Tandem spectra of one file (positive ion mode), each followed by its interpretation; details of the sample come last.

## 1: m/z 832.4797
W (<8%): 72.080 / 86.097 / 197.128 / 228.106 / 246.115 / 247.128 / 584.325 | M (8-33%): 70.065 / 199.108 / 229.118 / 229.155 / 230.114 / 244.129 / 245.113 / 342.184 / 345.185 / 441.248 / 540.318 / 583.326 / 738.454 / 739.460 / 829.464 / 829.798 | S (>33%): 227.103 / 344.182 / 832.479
Small ions: 86.097 C5H12N+, 72.080 C4H10N+, 70.065 C4H8N+. Eluted at 492 s.

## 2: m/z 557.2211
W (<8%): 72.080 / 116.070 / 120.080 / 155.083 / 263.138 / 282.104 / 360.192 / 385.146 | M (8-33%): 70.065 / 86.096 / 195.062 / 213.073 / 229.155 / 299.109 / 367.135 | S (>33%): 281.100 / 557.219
Small ions: 116.070 C5H10NO2+, 86.096 C5H12N+, 72.080 C4H10N+, 70.065 C4H8N+. Often a marker: 86.096 (leucine or isoleucine immonium), 70.065 (proline immonium); isomers are possible. Eluted at 499 s.

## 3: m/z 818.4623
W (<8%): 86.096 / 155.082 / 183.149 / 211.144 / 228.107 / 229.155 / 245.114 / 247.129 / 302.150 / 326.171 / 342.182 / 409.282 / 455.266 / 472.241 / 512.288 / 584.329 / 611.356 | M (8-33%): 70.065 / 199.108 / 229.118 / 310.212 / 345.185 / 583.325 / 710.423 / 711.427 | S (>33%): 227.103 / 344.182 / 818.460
Small ions: 86.096 C5H12N+, 70.065 C4H8N+. Eluted at 501 s.

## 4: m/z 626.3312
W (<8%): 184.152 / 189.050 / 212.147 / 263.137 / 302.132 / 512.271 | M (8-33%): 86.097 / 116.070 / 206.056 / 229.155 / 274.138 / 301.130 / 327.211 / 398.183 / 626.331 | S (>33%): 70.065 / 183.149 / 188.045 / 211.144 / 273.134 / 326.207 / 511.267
C31H44N7O7+; most likely C31H43N7O7 as [M+H]+. No structure assigned. Eluted at 501 s.
Fragment ions: m/z 626.331 C31H44N7O7+ (precursor) | m/z 398.183 C20H24N5O4+ | m/z 301.130 C15H17N4O3+ | m/z 273.134 C14H17N4O2+ | m/z 229.155 C11H21N2O3+ | m/z 211.144 C11H19N2O2+ | m/z 206.056 C9H8N3O3+ | m/z 188.045 C9H6N3O2+ | m/z 116.070 C5H10NO2+ | m/z 86.097 C5H12N+ | m/z 70.065 C4H8N+

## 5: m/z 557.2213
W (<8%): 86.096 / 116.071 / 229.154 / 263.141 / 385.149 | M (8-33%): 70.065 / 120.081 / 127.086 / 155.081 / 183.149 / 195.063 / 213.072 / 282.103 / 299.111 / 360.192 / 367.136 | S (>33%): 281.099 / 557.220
Small ions: 155.081 C7H11N2O2+, 127.086 C6H11N2O+, 116.071 C5H10NO2+, 86.096 C5H12N+, 70.065 C4H8N+. Often a marker: 70.065 (proline immonium); isomers are possible. Eluted at 502 s.

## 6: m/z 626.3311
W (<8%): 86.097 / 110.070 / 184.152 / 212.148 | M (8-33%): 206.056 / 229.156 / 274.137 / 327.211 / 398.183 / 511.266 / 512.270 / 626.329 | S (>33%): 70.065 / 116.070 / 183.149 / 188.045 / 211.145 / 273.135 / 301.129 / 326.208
C31H44N7O7+; most likely C31H43N7O7 as [M+H]+. No structure assigned. Eluted at 502 s.
Fragment ions: m/z 626.329 C31H44N7O7+ (precursor) | m/z 511.266 C26H35N6O5+ | m/z 398.183 C20H24N5O4+ | m/z 301.129 C15H17N4O3+ | m/z 273.135 C14H17N4O2+ | m/z 229.156 C14H19N3+• | m/z 211.145 C11H19N2O2+ | m/z 206.056 C9H8N3O3+ | m/z 188.045 C9H6N3O2+ | m/z 116.070 C5H10NO2+ | m/z 110.070 C5H8N3+ | m/z 86.097 C5H12N+ | m/z 70.065 C4H8N+

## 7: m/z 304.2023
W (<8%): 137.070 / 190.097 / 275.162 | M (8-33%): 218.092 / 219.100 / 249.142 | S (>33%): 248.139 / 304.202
C17H26N3O2+; most likely C17H25N3O2 as [M+H]+. No structure assigned. Eluted at 513 s.
Fragment ions: m/z 304.202 C17H26N3O2+ (precursor) | m/z 248.139 C13H18N3O2+ (loss of C4H8) | m/z 219.100 C11H13N3O2+• | m/z 218.092 C11H12N3O2+ (loss of C6H14) | m/z 190.097 C10H12N3O+

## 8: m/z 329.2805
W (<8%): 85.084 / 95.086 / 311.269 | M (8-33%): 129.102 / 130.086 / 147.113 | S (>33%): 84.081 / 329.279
Tentatively Lauroyl Lysine, CCCCCCCCCCCC(=O)NCCCCC(N)C(=O)O or a related isomer (C18H36N2O3, [M+H]+). Likely class: Carboxylic acids and derivatives. Eluted at 515 s.
Fragment ions: m/z 329.279 C18H37N2O3+ (precursor) | m/z 311.269 C18H35N2O2+ (loss of H2O) | m/z 147.113 C6H15N2O2+ | m/z 130.086 C6H12NO2+ | m/z 129.102 C6H13N2O+ | m/z 95.086 C7H11+ | m/z 84.081 C5H10N+
Chance of each structure for C18H36N2O3 [M+H]+: Lauroyl Lysine, CCCCCCCCCCCC(=O)NCCCCC(N)C(=O)O: 0.63 | Lys-C12:0, CCCCCCCCCCCC(=O)NC(CCCCN)C(=O)O: 0.10 | none of these: 0.27

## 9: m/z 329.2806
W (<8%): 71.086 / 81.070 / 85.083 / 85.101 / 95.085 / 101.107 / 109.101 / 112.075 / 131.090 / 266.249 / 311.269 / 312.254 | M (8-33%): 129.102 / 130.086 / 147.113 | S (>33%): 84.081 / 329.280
Tentatively Lauroyl Lysine, CCCCCCCCCCCC(=O)NCCCCC(N)C(=O)O or a related isomer (C18H36N2O3, [M+H]+). Likely class: Carboxylic acids and derivatives. Eluted at 516 s.
Fragment ions: m/z 329.280 C18H37N2O3+ (precursor) | m/z 147.113 C6H15N2O2+ | m/z 130.086 C6H12NO2+ | m/z 129.102 C6H13N2O+ | m/z 95.085 C7H11+ | m/z 84.081 C5H10N+
Chance of each structure for C18H36N2O3 [M+H]+: Lauroyl Lysine, CCCCCCCCCCCC(=O)NCCCCC(N)C(=O)O: 0.63 | Lys-C12:0, CCCCCCCCCCCC(=O)NC(CCCCN)C(=O)O: 0.10 | none of these: 0.27

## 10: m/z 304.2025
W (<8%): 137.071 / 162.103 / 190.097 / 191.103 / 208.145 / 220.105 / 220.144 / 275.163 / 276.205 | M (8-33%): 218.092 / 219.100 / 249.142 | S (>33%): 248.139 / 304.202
C17H26N3O2+; most likely C17H25N3O2 as [M+H]+. No structure assigned. Eluted at 516 s.
Fragment ions: m/z 304.202 C17H26N3O2+ (precursor) | m/z 248.139 C13H18N3O2+ (loss of C4H8) | m/z 219.100 C11H13N3O2+• | m/z 218.092 C11H12N3O2+ (loss of C6H14) | m/z 190.097 C10H12N3O+ | m/z 137.071 C7H9N2O+

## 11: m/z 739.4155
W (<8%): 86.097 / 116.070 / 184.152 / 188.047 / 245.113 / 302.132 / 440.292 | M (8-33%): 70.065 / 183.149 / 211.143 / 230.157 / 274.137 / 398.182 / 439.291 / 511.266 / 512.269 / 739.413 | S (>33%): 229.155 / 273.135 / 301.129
C37H55N8O8+; most likely C37H54N8O8 as [M+H]+. No structure assigned. Likely class: Carboxylic acids and derivatives. Eluted at 521 s.
Fragment ions: m/z 739.413 C37H55N8O8+ (precursor) | m/z 511.266 C26H35N6O5+ | m/z 273.135 C14H17N4O2+ | m/z 245.113 C10H17N2O5+ | m/z 229.155 C11H21N2O3+ | m/z 211.143 C11H19N2O2+ | m/z 116.070 C5H10NO2+ | m/z 70.065 C4H8N+

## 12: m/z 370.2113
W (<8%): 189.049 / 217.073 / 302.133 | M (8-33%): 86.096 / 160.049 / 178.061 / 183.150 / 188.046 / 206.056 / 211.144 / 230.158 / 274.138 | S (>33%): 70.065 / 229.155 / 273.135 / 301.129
Small ions: 86.096 C5H12N+, 70.065 C4H8N+. Often a marker: 70.065 (proline immonium); isomers are possible. Eluted at 522 s.

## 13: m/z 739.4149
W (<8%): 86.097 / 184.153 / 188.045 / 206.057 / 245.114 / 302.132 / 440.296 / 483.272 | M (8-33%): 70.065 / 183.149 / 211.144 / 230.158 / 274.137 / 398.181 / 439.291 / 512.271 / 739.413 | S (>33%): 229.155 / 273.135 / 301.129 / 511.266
C37H55N8O8+; most likely C37H54N8O8 as [M+H]+. No structure assigned. Eluted at 522 s.
Fragment ions: m/z 739.413 C37H55N8O8+ (precursor) | m/z 511.266 C26H35N6O5+ | m/z 273.135 C14H17N4O2+ | m/z 229.155 C11H21N2O3+ | m/z 211.144 C11H19N2O2+ | m/z 188.045 C9H6N3O2+ | m/z 70.065 C4H8N+

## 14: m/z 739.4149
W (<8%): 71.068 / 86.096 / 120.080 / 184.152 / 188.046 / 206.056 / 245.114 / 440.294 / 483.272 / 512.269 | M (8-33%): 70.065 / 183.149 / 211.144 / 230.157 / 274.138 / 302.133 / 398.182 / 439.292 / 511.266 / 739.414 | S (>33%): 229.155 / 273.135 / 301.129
C37H55N8O8+; most likely C37H54N8O8 as [M+H]+. No structure assigned. Eluted at 524 s.
Fragment ions: m/z 739.414 C37H55N8O8+ (precursor) | m/z 511.266 C26H35N6O5+ | m/z 398.182 C20H24N5O4+ | m/z 301.129 C15H17N4O3+ | m/z 273.135 C14H17N4O2+ | m/z 229.155 C11H21N2O3+ | m/z 211.144 C11H19N2O2+ | m/z 188.046 C9H6N3O2+ | m/z 70.065 C4H8N+

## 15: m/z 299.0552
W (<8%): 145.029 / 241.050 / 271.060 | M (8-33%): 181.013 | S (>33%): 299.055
C16H11O6+; most likely C16H10O6 as [M+H]+. No structure assigned. Likely class: Flavonoids. Eluted at 526 s.
Fragment ions: m/z 299.055 C16H11O6+ (precursor) | m/z 271.060 C15H11O5+ (loss of CO) | m/z 241.050 C14H9O4+ (loss of C2H2O2) | m/z 181.013 C8H5O5+ | m/z 145.029 C9H5O2+
Chance of each structure for C16H10O6 [M+H]+: Irilone, O=c1c(-c2ccc(O)cc2)coc2cc3c(c(O)c12)OCO3: 0.33 | Irisone B, O=c1c(-c2ccccc2O)coc2cc3c(c(O)c12)OCO3: 0.15 | O=Cc1c(O)cc(O)c2c(=O)cc(-c3ccc(O)cc3)oc12: 0.12 | Kanzakiflavone 2, O=c1cc(-c2ccc(O)cc2)oc2cc3c(c(O)c12)OCO3: 0.06 | 8,9-dihydroxy-7-phenyl-[1,3]dioxolo[4,5-g]chromen-6-one, O=c1oc2cc3c(c(O)c2c(O)c1-c1ccccc1)OCO3: 0.04 | none of these: 0.30

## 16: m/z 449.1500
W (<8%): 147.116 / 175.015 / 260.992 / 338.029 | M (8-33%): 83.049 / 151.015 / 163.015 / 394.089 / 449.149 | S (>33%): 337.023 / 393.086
[M+H]+ of C19H30O8P2; best candidate, uncertain: CC(C)(C)c1ccc(OP2(=O)OCC3(COP(=O)(O)OC3)CO2)c(C(C)(C)C)c1. Eluted at 531 s.
Fragment ions: m/z 449.149 C19H31O8P2+ (precursor) | m/z 393.086 C15H23O8P2+ (loss of C4H8) | m/z 337.023 C11H15O8P2+ | m/z 175.015 C6H8O4P+ | m/z 163.015 C5H8O4P+ | m/z 151.015 C4H8O4P+ | m/z 83.049 C5H7O+
Chance of each structure for C19H30O8P2 [M+H]+: CC(C)(C)c1ccc(OP2(=O)OCC3(COP(=O)(O)OC3)CO2)c(C(C)(C)C)c1: 0.55 | none of these: 0.45

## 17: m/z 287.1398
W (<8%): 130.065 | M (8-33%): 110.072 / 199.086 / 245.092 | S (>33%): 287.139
C16H19N2O3+; most likely C16H18N2O3 as [M+H]+. No structure assigned. Eluted at 545 s.
Fragment ions: m/z 287.139 C16H19N2O3+ (precursor) | m/z 245.092 C13H13N2O3+ (loss of C3H6) | m/z 199.086 C12H11N2O+ (loss of C4H8O2) | m/z 130.065 C9H8N+

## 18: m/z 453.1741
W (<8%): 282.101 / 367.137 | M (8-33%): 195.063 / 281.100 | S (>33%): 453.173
[M+Na]+ of C20H30O10; best candidate, uncertain: CC1CC(=O)OC(C)CC(=O)OC(C)CC(=O)OC(C)CC(=O)OC(C)CC(=O)O1. Eluted at 545 s.
Fragment ions: m/z 453.173 C20H30NaO10+ (precursor) | m/z 281.100 C12H18NaO6+ | m/z 195.063 C8H12NaO4+
Chance of each structure for C20H30O10 [M+Na]+: CC1CC(=O)OC(C)CC(=O)OC(C)CC(=O)OC(C)CC(=O)OC(C)CC(=O)O1: 0.51 | CCC1OC(=O)C(CC)OC(=O)C(CC)OC(=O)C(CC)OC(=O)C(CC)OC1=O: 0.04 | none of these: 0.45

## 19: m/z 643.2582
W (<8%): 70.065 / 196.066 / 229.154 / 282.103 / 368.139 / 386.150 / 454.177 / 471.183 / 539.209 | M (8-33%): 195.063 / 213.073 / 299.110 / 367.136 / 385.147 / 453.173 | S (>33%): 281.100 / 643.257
Likely CC(O)CC(=O)OC(C)CC(=O)OC(C)CC(=O)OC(C)CC(=O)OC(C)CC(=O)OC(C)CC(=O)OC(C)CC(=O)O (C28H44O15, [M+Na]+). Eluted at 546 s.
Fragment ions: m/z 643.257 C28H44NaO15+ (precursor) | m/z 539.209 C24H36NaO12+ | m/z 471.183 C20H32NaO11+ | m/z 385.147 C16H26NaO9+ | m/z 367.136 C16H24NaO8+ | m/z 299.110 C12H20NaO7+ | m/z 281.100 C12H18NaO6+ | m/z 213.073 C8H14NaO5+ | m/z 195.063 C8H12NaO4+
Chance of each structure for C28H44O15 [M+Na]+: CC(O)CC(=O)OC(C)CC(=O)OC(C)CC(=O)OC(C)CC(=O)OC(C)CC(=O)OC(C)CC(=O)OC(C)CC(=O)O: 0.80 | none of these: 0.20

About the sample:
Instrument: impact
Sample: run type: blank
Study: Burkholderia trimethoprim LB
Tags: Burkholderia, Trimethoprim
